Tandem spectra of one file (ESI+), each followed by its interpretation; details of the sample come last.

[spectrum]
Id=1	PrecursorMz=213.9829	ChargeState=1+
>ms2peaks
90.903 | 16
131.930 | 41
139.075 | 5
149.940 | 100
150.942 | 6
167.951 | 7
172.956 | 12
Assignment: Reads as inorganic or metal-containing ion. It comes off at 3.5 min.

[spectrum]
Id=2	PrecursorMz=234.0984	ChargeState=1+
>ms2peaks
87.044 | 1 = C4H7O2+
136.062 | 21 = C5H6N5+
152.932 | 1
170.943 | 6
211.941 | 2
234.099 | 100 = precursor
Assignment: Tentative composition C10H12N5O2+. It comes off at 3.5 min.

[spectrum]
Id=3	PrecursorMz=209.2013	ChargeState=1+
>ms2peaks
115.842 | 2
139.123 | 17 = C8H15N2+
164.119 | 11
167.154 | 10 = C10H19N2+
209.201 | 100 = precursor
Assignment: C13H25N2+; most likely C13H24N2 as [M+H]+. No structure assigned. It comes off at 3.5 min.
Structure candidates for C13H25N2 [M]+, most likely first: 2-ethyl-1-pentyl-3-propylimidazol-3-ium, CCCCCn1cc[n+](CCC)c1CC (0.12); 2-ethyl-1-pentyl-3-propan-2-ylimidazol-1-ium, CCCCC[n+]1ccn(C(C)C)c1CC (0.03); not listed (0.85)

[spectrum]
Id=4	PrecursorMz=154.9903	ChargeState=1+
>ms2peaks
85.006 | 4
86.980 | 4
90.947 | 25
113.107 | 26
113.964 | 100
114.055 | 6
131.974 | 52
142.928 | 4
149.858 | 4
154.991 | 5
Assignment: Reads as inorganic or metal-containing ion. It comes off at 3.5 min.

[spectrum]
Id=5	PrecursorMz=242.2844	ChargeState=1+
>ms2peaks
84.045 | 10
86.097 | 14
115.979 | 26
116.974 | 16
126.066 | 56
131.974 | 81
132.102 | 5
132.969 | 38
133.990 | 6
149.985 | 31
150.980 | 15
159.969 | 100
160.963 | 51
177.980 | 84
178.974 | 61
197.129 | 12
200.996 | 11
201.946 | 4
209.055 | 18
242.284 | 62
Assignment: Reads as inorganic or metal-containing ion. It comes off at 3.5 min.

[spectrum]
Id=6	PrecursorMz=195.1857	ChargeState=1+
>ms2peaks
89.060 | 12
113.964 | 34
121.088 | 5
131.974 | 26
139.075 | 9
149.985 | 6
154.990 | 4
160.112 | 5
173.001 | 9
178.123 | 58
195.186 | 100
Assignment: No confident match or formula. It comes off at 3.5 min.

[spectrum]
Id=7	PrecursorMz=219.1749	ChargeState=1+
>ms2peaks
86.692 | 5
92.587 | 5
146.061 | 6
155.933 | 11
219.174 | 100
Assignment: Tentative composition C15H23O+. This scan alone may not settle the call. It comes off at 3.5 min.

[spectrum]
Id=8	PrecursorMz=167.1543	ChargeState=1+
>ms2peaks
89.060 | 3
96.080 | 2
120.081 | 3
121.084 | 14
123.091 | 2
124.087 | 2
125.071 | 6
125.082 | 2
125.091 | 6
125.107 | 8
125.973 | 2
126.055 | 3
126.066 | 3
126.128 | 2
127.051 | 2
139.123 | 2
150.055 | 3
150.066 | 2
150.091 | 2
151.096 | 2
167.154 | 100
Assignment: The ion is C10H19N2+. This scan alone may not settle the call. It comes off at 3.5 min.

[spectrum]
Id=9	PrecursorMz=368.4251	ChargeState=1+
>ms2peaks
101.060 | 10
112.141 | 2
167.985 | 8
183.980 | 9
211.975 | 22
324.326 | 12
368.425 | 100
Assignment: Tentative composition C25H54N+. It comes off at 3.6 min.

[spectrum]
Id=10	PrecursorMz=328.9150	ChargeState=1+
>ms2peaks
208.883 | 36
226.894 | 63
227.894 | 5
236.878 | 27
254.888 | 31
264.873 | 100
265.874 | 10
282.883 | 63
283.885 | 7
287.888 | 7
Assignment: Reads as inorganic or metal-containing ion. It comes off at 3.6 min.

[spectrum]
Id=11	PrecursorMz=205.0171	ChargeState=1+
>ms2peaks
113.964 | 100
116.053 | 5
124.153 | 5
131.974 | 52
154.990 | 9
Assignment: Reads as inorganic or metal-containing ion. It comes off at 3.6 min.

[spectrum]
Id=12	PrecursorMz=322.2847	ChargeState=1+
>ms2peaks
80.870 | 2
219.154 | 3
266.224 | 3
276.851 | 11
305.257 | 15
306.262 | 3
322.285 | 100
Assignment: The ion is C19H36N3O+. This scan alone may not settle the call. It comes off at 3.6 min.

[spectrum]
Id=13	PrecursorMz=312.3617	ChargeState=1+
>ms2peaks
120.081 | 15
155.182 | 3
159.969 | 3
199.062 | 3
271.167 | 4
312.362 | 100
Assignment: Tentative composition C21H46N+. This scan alone may not settle the call. It comes off at 3.6 min.

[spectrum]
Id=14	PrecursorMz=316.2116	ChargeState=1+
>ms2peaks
102.091 | 100 = C5H12NO+
103.094 | 5
123.117 | 19 = C9H15+
252.849 | 8
270.859 | 20
316.212 | 44 = precursor
Assignment: C16H30NO5+; most likely C16H29NO5 as [M+H]+. No structure assigned. It comes off at 3.6 min.
Structure candidates for C16H29NO5 [M+H]+, most likely first: COC(=O)CCC(=O)OCCN1C(C)(C)CC(O)CC1(C)C (0.11); CC1(C)CC(OC(=O)CCCC(=O)O)CC(C)(C)N1CCO (in silico) (0.03); COC(=O)CCC(=O)OC1CC(C)(C)N(CCO)C(C)(C)C1 (in silico) (0.03); not listed (0.83)

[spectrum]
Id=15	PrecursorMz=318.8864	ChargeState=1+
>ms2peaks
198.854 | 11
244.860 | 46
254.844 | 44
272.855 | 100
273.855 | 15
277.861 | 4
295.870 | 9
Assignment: Reads as inorganic or metal-containing ion. It comes off at 3.7 min.

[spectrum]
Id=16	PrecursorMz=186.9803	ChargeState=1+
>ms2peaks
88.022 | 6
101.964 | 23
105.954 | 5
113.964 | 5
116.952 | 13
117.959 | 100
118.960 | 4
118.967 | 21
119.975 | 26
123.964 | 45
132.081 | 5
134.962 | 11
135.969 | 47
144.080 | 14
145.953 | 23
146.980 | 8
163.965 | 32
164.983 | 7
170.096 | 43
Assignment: Reads as inorganic or metal-containing ion. It comes off at 3.7 min.

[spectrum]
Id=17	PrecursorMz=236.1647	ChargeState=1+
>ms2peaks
97.065 | 7 = C6H9O+
122.096 | 61 = C8H12N+
162.128 | 9 = C11H16N+
178.123 | 9 = C11H16NO+
189.881 | 22
212.897 | 10
218.154 | 23 = C14H20NO+
219.175 | 33
220.178 | 8
236.165 | 100 = precursor
Assignment: C14H22NO2+; most likely C14H21NO2 as [M+H]+. No structure assigned. It comes off at 3.8 min.

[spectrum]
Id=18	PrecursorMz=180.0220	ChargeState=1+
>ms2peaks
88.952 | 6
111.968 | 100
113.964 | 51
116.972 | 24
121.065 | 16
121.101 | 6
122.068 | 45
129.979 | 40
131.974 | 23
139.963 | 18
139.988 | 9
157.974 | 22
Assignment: Reads as inorganic or metal-containing ion. It comes off at 3.8 min.

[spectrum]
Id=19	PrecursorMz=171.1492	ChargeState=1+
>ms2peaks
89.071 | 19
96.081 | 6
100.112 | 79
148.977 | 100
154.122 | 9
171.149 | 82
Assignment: C9H19N2O+; most likely C9H18N2O as [M+H]+. No structure assigned. It comes off at 3.9 min.

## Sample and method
Species: Homo sapiens
Mass spectrometer: Q Exactive
Preparation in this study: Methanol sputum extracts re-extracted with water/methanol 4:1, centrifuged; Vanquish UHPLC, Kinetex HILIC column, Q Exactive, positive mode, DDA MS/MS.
Aspergillus reads: absent
Treatment: tobramycin
Extract: methanol, then water/methanol 4:1
Method: HILIC positive DDA Q Exactive
Clinical group: cystic fibrosis
Material: sputum
Dataset: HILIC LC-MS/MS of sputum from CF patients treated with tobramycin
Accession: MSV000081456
